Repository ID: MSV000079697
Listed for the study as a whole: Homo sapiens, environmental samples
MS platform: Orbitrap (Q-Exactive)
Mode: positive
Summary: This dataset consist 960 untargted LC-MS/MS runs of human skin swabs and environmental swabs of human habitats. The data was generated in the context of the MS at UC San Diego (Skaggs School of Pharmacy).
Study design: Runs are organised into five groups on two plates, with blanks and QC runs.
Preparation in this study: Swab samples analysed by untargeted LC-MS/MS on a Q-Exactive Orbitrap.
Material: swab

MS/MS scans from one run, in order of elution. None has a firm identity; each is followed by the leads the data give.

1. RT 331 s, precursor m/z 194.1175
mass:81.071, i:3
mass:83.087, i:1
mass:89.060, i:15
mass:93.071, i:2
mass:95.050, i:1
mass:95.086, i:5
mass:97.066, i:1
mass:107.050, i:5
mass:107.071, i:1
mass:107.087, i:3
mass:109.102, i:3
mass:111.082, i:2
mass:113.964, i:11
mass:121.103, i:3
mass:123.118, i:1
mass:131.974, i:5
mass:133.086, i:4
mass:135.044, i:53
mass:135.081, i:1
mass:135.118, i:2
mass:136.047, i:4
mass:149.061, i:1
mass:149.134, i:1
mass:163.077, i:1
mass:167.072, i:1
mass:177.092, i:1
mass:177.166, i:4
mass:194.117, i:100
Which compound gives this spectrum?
Ion formula C11H16NO2+; adduct and structure open. A better scan would help confirm this. Estimated probability 0.98.
Peaks: 93.071 C7H9+; 95.086 C7H11+; 107.050 C7H7O+; 107.087 C8H11+; 109.102 C8H13+; 111.082 C7H11O+; 135.044 C8H7O2+; 194.117 C11H16NO2+ (precursor)
Chance of each structure for C11H16NO2 [M]+: (4-carboxyphenyl)methyl-trimethylazanium, C[N+](C)(C)Cc1ccc(C(=O)O)cc1 (0.08); C[N+](C)(C)CC(=O)c1ccc(O)cc1 (in silico) (0.04); other (0.88)

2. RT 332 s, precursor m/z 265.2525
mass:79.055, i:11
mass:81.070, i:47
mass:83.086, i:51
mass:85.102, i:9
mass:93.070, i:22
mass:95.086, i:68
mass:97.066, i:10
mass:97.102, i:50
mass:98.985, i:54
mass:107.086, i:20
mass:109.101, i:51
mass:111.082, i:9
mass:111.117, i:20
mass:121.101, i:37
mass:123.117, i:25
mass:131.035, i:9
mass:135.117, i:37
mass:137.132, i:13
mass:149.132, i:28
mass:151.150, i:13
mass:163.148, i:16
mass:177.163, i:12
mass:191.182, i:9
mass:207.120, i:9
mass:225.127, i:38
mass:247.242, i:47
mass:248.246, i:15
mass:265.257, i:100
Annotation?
Losses from the precursor: H2O to 247.242. Fragments with one fitting formula: 163.148 C12H19+, 149.132 C11H17+, 137.132 C10H17+, 135.117 C10H15+, 123.117 C9H15+, 121.101 C9H13+, 111.117 C8H15+, 109.101 C8H13+, 107.086 C8H11+, 97.102 C7H13+, 95.086 C7H11+, 93.070 C7H9+, 83.086 C6H11+, 81.070 C6H9+, 79.055 C6H7+.

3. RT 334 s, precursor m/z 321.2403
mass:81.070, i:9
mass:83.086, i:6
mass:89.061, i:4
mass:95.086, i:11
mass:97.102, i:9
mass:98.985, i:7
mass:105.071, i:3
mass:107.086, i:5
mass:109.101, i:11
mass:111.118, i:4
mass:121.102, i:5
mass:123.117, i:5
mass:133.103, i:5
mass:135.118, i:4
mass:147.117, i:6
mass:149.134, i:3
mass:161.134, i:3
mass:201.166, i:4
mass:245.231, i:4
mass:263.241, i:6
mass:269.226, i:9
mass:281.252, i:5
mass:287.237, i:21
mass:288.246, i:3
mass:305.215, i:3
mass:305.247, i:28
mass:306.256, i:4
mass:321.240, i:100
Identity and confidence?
Ion C18H34NaO3+, likely [M+Na]+ of C18H34O3; structure open.

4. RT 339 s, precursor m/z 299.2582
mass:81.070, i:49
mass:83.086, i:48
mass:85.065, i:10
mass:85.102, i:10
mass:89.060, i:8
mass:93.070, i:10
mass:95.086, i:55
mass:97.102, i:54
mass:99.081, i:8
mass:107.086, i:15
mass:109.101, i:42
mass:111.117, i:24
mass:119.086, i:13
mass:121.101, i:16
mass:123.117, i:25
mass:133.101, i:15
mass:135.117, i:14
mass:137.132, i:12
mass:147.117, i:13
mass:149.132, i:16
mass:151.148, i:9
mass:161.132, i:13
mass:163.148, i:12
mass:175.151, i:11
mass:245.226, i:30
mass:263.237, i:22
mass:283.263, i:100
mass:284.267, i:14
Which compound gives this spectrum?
Ion formula C18H35O3+; adduct and structure open. Estimated probability 1.00.
Peaks: 81.070 C6H9+; 83.086 C6H11+; 85.065 C5H9O+; 85.102 C6H13+; 93.070 C7H9+; 95.086 C7H11+; 97.102 C7H13+; 99.081 C6H11O+; 107.086 C8H11+; 109.101 C8H13+; 111.117 C8H15+; 119.086 C9H11+; 121.101 C9H13+; 123.117 C9H15+; 133.101 C10H13+; 135.117 C10H15+; 137.132 C10H17+; 147.117 C11H15+; 149.132 C11H17+; 151.148 C11H19+; 161.132 C12H17+; 163.148 C12H19+; 245.226 C18H29+; 263.237 C18H31O+

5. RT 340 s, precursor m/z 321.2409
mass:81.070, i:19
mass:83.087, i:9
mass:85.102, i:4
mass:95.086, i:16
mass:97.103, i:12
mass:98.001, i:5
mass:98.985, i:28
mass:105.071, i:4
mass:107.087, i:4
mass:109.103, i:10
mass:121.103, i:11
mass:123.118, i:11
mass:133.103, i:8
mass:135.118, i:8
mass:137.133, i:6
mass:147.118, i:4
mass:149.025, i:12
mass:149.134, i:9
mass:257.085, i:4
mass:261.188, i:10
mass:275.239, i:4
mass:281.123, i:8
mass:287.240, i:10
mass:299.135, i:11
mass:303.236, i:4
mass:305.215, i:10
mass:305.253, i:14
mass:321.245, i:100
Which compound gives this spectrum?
Fragments with one fitting formula: 137.133 C10H17+, 107.087 C8H11+, 105.071 C8H9+, 95.086 C7H11+, 85.102 C6H13+, 81.070 C6H9+.

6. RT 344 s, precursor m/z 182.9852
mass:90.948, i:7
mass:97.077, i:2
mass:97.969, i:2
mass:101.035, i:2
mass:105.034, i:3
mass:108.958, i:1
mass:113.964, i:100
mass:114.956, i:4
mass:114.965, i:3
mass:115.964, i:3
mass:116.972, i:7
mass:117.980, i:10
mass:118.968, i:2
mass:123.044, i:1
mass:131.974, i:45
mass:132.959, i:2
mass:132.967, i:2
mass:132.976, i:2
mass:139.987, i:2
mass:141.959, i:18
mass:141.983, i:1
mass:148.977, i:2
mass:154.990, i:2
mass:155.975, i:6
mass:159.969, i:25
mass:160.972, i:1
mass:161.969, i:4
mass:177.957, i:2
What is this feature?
Likely inorganic or metal-containing ion. Estimated probability 0.80.

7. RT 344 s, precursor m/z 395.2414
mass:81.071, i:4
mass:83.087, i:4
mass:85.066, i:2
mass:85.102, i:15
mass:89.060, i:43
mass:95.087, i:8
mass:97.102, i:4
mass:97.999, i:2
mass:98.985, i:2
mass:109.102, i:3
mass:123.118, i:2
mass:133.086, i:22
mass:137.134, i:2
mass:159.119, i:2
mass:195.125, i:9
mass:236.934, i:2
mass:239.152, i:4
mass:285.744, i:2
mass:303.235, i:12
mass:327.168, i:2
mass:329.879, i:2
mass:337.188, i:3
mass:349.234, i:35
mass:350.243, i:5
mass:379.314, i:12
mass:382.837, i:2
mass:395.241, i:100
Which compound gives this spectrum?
Tentative composition C20H36NaO6+. A better scan would help confirm this. Estimated probability 0.71.
Peaks: 81.071 C6H9+; 83.087 C6H11+; 85.066 C5H9O+; 85.102 C6H13+; 89.060 C4H9O2+; 97.102 C7H13+; 109.102 C8H13+; 123.118 C9H15+; 133.086 C6H13O3+; 349.234 C19H34NaO4+; 395.241 C20H36NaO6+ (precursor)

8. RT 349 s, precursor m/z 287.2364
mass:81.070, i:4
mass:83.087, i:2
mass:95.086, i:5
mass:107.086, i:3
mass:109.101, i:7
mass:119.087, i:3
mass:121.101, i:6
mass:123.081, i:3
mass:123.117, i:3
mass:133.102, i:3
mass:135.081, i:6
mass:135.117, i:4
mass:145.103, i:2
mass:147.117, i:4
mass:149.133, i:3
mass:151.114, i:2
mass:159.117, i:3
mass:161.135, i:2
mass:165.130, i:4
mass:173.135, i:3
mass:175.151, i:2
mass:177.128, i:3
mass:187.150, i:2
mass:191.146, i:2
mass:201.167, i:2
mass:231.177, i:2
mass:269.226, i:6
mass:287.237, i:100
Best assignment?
Ion formula C20H31O+; adduct and structure open.

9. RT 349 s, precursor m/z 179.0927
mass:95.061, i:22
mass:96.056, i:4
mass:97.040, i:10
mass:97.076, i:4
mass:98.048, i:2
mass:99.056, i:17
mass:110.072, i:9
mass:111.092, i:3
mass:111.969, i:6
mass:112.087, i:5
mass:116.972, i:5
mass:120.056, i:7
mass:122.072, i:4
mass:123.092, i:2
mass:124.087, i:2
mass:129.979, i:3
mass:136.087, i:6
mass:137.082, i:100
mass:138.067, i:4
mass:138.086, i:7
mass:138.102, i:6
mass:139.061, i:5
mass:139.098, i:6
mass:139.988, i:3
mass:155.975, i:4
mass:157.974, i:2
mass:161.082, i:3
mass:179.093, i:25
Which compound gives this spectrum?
Ion C8H11N4O+, likely [M+H]+ of C8H10N4O; structure open. Estimated probability 0.83.
Peaks: 95.061 C5H7N2+; 97.040 C4H5N2O+; 97.076 C5H9N2+; 99.056 C4H7N2O+; 110.072 C5H8N3+; 112.087 C5H10N3+; 120.056 C6H6N3+; 136.087 C7H10N3+; 137.082 C6H9N4+; 139.061 C5H7N4O+; 179.093 C8H11N4O+ (precursor)

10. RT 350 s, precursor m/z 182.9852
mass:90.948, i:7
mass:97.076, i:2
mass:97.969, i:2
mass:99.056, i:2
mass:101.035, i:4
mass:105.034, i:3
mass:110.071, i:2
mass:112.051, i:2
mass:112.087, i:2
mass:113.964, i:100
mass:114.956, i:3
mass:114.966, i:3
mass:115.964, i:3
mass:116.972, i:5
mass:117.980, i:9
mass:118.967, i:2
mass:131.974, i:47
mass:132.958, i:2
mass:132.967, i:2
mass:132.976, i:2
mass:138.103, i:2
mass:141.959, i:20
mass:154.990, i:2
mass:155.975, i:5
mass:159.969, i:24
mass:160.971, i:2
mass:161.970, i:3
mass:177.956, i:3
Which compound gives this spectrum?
Likely inorganic or metal-containing ion. Estimated probability 0.80.

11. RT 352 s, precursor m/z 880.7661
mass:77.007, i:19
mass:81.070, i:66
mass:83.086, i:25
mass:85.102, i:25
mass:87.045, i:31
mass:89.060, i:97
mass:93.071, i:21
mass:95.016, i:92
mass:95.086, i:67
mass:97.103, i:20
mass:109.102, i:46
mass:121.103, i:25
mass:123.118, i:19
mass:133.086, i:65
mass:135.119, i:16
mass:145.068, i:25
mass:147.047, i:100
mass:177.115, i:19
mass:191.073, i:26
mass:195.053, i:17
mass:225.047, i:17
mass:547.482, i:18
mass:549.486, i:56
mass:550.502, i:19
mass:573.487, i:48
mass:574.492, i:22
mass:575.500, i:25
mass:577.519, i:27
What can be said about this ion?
Fragments with one fitting formula: 109.102 C8H13+, 95.086 C7H11+, 89.060 C4H9O2+, 85.102 C6H13+, 83.086 C6H11+, 81.070 C6H9+. Commonly read as 89.060 (polyethylene glycol unit), though other structures fit.

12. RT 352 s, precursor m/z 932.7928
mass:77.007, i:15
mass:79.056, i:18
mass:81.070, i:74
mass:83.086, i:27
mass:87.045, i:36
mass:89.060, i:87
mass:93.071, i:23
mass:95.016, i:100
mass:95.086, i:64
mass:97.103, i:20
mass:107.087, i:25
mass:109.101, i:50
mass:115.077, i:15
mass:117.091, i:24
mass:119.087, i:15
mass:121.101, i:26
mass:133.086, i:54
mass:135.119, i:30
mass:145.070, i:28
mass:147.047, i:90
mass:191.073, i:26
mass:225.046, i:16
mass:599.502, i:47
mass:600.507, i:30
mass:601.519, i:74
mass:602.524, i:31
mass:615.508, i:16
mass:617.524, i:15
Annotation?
Fragments with one fitting formula: 121.101 C9H13+, 117.091 C6H13O2+, 109.101 C8H13+, 95.086 C7H11+, 89.060 C4H9O2+, 83.086 C6H11+, 81.070 C6H9+. Commonly read as 89.060 (polyethylene glycol unit), though other structures fit.

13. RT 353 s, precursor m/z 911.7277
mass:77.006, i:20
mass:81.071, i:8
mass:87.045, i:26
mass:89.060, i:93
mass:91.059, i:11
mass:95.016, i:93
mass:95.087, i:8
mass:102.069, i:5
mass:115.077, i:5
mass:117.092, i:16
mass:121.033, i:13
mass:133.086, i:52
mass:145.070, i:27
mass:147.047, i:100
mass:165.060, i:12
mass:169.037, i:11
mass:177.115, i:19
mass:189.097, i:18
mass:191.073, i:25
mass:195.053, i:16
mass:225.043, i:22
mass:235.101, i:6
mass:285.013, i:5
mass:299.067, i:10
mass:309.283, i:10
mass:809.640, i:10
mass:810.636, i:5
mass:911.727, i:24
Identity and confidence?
Fragments with one fitting formula: 117.092 C6H13O2+, 95.087 C7H11+, 89.060 C4H9O2+, 87.045 C4H7O2+. Commonly read as 89.060 (polyethylene glycol unit), though other structures fit.

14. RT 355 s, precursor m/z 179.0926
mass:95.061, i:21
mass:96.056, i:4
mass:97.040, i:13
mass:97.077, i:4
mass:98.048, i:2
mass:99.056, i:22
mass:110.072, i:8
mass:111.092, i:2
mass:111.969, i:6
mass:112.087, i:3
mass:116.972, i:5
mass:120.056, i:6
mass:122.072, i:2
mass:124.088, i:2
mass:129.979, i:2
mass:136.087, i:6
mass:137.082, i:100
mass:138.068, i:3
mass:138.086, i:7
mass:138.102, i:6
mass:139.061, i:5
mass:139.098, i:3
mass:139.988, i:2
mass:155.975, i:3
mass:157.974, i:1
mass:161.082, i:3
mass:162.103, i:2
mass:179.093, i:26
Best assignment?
Ion C8H11N4O+, likely [M+H]+ of C8H10N4O; structure open. Estimated probability 0.82.
Peaks: 95.061 C5H7N2+; 96.056 C4H6N3+; 97.040 C4H5N2O+; 99.056 C4H7N2O+; 110.072 C5H8N3+; 120.056 C6H6N3+; 136.087 C7H10N3+; 137.082 C6H9N4+; 139.061 C5H7N4O+; 179.093 C8H11N4O+ (precursor)

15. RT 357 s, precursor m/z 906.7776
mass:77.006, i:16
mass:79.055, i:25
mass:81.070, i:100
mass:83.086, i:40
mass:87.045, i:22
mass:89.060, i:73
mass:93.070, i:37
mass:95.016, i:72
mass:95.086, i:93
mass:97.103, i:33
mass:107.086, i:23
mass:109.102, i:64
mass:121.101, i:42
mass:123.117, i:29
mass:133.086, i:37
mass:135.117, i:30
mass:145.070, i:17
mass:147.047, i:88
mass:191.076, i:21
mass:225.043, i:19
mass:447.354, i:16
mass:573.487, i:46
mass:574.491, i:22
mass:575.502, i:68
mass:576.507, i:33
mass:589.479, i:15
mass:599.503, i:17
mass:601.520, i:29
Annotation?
Tentative composition C55H104NO8+. Estimated probability 0.54.
Peaks: 79.055 C6H7+; 81.070 C6H9+; 83.086 C6H11+; 93.070 C7H9+; 95.086 C7H11+; 107.086 C8H11+; 109.102 C8H13+; 121.101 C9H13+; 123.117 C9H15+; 135.117 C10H15+; 573.487 C37H65O4+; 575.502 C37H67O4+; 601.520 C39H69O4+

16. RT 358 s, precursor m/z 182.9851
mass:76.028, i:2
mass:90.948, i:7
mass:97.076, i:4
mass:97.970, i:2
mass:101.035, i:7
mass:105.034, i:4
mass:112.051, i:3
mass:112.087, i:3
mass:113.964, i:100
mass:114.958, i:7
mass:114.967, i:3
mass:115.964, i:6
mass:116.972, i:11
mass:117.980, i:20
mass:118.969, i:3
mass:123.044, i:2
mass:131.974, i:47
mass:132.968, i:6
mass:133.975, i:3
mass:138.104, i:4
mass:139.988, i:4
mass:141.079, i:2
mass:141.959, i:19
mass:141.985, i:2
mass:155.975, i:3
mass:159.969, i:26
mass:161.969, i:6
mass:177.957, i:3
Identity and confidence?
Likely inorganic or metal-containing ion. Estimated probability 0.80.

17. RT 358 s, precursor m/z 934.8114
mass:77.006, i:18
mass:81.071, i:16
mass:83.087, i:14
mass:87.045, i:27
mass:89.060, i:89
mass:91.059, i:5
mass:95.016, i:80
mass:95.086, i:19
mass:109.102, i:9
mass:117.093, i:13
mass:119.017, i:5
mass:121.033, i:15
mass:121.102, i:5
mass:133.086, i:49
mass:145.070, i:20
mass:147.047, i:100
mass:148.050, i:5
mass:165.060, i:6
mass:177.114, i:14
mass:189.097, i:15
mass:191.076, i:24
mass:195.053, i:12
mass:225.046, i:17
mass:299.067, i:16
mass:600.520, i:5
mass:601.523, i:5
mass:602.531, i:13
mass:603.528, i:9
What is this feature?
Tentative composition C57H108NO8+. A better scan would help confirm this.

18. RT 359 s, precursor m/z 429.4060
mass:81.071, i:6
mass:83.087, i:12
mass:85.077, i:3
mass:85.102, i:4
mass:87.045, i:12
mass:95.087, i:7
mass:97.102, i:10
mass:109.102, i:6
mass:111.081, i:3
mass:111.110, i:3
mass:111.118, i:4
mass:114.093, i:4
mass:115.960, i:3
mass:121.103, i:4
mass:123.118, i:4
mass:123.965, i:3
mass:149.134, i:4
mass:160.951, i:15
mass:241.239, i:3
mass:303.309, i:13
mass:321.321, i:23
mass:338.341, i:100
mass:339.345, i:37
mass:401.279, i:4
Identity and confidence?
Fragments with one fitting formula: 109.102 C8H13+, 97.102 C7H13+, 87.045 C4H7O2+.

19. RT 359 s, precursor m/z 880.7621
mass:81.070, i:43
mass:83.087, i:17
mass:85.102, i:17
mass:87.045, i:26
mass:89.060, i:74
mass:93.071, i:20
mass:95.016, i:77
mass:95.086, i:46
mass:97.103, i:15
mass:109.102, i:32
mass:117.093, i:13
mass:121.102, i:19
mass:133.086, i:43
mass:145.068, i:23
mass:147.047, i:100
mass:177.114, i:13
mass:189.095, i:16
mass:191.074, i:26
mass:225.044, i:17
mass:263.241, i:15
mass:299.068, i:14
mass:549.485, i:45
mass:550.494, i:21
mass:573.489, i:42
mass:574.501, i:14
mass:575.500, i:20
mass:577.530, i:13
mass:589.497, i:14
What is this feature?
Tentative composition C53H102NO8+. A better scan would help confirm this.
